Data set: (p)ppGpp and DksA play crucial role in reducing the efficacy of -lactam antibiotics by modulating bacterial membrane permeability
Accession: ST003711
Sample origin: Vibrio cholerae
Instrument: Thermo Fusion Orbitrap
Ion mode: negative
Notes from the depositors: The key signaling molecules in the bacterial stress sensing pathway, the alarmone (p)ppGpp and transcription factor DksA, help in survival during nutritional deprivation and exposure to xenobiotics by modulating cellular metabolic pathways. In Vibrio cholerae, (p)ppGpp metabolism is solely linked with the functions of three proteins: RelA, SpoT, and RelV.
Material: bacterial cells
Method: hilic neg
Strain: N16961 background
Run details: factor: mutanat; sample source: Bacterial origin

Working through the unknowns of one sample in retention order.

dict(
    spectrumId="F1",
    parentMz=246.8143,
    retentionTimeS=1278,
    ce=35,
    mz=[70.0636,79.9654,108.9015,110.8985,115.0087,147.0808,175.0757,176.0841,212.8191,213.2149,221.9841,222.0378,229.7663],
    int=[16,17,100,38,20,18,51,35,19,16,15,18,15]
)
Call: Reads as inorganic or metal-containing ion. This scan alone may not settle the call. The spectrum may be mixed.

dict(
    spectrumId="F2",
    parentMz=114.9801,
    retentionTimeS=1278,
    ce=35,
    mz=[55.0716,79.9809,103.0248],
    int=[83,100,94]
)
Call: Tentative composition CH4ClO4-. Another ion of the same compound would help confirm this. Some main peaks are unassigned, so the spectrum may be mixed. The spectrum may be mixed.

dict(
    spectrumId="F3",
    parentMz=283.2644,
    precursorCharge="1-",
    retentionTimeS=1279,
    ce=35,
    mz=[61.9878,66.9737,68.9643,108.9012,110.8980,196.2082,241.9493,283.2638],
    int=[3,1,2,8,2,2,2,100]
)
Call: Tentative composition C18H35O2-.

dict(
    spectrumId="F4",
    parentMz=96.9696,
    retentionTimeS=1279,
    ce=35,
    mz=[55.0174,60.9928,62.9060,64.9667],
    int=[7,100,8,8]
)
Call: Tentative composition CH2ClO3-. This scan alone may not settle the call.
Chance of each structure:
  Carbonic acid, O=C(O)O as [M+Cl]- 0.20
  chloromethanetriol, OC(O)(O)Cl as [M-H]- 0.09
  none of these 0.71
Peak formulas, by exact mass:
  m/z 60.9928 CHO3- (loss of HCl)

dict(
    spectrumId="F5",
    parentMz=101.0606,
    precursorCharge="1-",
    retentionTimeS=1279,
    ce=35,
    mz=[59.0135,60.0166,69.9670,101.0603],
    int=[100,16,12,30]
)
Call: Tentative composition C5H9O2-.
Peak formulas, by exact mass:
  m/z 59.0135 C2H3O2- (loss of C3H6)
  m/z 101.0603 C5H9O2- precursor

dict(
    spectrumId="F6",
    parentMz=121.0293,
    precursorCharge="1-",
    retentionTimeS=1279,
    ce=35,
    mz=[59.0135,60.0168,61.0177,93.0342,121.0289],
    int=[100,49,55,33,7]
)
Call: Ion C7H5O2-, likely [M-H]- of C7H6O2; structure open.

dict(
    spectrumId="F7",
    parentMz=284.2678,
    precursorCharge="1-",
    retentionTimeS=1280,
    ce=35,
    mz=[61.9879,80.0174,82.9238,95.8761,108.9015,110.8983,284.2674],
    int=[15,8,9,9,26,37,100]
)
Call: Tentative composition C18H35O2-. What was isolated is the M+1 isotope of that ion.

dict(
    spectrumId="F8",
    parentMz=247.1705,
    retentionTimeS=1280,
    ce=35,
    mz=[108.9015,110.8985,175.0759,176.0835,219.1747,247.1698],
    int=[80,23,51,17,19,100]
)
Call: Ion C16H23O2-, likely [M-H]- of C16H24O2; structure open.
